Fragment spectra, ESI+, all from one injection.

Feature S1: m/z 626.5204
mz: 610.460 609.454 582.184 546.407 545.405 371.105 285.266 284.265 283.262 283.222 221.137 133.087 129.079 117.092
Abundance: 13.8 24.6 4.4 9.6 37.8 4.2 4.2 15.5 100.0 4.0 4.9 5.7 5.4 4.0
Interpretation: Ion formula probably C33H72NO9+. Estimated probability 0.68. tR 455 s.
Chance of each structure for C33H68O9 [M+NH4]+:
  25% CCCCCCCCCCCCCCCCCOCCOCCOCCOCCOCCOCCOCCOCCO
  3% CCCCCCCCCCCCCCCCOCCOCCOCCOCCOCCOCCOCCOCCOC
  72% none of these
Peak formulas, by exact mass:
  m/z 283.222 C17H31O3+
  m/z 283.262 C18H35O2+

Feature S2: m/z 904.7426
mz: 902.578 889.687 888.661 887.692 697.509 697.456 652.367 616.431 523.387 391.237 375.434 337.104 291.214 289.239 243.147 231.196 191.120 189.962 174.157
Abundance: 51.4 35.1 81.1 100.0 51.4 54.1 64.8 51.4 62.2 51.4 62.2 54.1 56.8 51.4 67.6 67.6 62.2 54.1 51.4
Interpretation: Ion formula probably C58H98NO6+. tR 470 s.

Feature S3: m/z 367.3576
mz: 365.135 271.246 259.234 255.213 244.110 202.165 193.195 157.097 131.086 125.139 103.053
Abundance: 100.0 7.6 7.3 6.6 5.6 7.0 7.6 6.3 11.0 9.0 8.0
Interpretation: Ion formula probably C24H47O2+. tR 478 s.

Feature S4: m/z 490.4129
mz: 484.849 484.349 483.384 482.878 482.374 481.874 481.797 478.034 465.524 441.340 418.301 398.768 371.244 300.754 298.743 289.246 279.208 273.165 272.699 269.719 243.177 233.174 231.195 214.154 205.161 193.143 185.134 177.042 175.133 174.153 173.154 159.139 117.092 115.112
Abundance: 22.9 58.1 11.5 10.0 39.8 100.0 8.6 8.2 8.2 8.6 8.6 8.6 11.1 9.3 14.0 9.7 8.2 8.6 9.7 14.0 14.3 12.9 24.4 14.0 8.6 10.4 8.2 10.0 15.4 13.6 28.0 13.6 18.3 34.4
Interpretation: Ion formula probably C27H56NO6+. A better scan would help confirm this. Much of the strong signal is not assigned to this ion. tR 484 s.

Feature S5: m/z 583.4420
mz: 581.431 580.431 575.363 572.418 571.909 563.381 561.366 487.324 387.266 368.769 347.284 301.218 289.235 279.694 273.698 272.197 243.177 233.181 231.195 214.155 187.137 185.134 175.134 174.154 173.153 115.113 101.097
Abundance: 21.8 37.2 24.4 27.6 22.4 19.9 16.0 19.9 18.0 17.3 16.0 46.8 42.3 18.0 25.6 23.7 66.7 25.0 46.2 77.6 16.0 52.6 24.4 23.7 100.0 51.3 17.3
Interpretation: Ion formula probably C30H63O10+. tR 522 s.

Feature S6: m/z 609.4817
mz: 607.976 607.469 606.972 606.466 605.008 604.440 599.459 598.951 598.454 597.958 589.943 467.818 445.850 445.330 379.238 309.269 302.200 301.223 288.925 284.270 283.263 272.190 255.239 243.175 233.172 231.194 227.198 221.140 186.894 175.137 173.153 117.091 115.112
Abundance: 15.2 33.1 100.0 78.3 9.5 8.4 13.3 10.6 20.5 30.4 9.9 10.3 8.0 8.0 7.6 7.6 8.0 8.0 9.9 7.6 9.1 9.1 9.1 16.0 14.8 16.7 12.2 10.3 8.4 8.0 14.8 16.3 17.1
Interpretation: Ion formula probably C35H65N2O6+. Another ion of the same compound would help confirm this. tR 529 s.

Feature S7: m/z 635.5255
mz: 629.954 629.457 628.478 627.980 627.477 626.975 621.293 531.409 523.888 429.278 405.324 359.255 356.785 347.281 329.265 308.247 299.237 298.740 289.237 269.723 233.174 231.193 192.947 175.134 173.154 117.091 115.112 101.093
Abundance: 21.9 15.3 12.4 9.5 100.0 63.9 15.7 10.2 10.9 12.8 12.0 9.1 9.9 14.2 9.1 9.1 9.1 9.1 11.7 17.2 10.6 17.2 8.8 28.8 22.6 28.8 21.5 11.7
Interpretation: Ion formula probably C39H71O6+. A better scan would help confirm this. tR 542 s.

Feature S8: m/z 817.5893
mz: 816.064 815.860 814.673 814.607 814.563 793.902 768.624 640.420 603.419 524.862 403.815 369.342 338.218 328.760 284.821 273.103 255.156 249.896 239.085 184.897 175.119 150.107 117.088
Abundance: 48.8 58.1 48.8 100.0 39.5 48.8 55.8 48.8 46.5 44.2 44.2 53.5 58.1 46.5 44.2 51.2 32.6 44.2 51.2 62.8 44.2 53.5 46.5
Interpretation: Ion formula probably C44H82NO12+. The selected precursor is its M+1 isotope peak. tR 548 s.

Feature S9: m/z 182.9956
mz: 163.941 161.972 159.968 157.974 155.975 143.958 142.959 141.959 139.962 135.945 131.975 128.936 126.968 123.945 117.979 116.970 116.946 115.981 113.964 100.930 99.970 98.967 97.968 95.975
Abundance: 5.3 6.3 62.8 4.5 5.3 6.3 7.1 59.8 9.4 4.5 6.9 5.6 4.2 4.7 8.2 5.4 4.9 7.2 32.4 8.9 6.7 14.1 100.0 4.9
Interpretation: Likely inorganic or metal-containing ion. Estimated probability 0.80. tR 598 s.

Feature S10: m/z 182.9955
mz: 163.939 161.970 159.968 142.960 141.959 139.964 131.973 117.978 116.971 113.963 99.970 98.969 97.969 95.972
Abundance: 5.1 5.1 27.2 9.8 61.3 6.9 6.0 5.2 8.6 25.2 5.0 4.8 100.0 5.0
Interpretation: Likely inorganic or metal-containing ion. Estimated probability 0.80. tR 599 s.

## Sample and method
Organism or sample type: Homo sapiens
Mass spectrometer: maXis
Material: skin swab
Title: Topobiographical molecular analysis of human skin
